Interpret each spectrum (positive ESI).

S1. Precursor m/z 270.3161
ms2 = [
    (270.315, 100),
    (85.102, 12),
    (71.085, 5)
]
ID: The ion is C18H40N+. RT = 7.9 min

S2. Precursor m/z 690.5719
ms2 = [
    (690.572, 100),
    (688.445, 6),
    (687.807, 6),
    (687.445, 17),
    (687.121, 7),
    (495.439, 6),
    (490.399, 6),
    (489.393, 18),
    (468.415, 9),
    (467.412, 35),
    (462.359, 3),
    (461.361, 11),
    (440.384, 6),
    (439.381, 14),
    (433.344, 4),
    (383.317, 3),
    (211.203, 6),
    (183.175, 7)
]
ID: Best ion formula, uncertain: C41H78NaO6+. RT = 11.8 min

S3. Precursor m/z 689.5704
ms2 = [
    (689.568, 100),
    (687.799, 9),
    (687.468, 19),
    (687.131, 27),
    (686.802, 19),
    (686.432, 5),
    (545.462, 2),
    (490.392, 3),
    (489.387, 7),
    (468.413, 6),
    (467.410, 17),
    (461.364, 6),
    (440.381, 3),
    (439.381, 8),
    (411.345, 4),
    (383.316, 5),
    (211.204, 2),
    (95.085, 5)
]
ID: Best ion formula, uncertain: C41H78NaO6+. RT = 12.0 min

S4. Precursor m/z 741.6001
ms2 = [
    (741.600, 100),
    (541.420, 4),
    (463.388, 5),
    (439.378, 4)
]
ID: Best ion formula, uncertain: C45H82NaO6+. RT = 12.4 min.
Annotated peaks: 541.420: C33H58NaO4+ | 741.600: precursor

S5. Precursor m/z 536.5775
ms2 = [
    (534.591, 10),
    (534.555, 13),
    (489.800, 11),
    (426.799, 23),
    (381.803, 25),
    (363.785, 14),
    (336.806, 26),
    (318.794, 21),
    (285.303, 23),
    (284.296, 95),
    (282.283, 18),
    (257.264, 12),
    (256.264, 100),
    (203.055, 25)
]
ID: Candidate ion formulas, none certain: C36H74NO+ (35% of fragment height). RT = 13.1 min

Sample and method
Mass spectrometer: maXis
Method: C18 RP-UHPLC positive maXis
Run type: blank
Study: GFOP - Food - Plate16 fruit/veg
Repository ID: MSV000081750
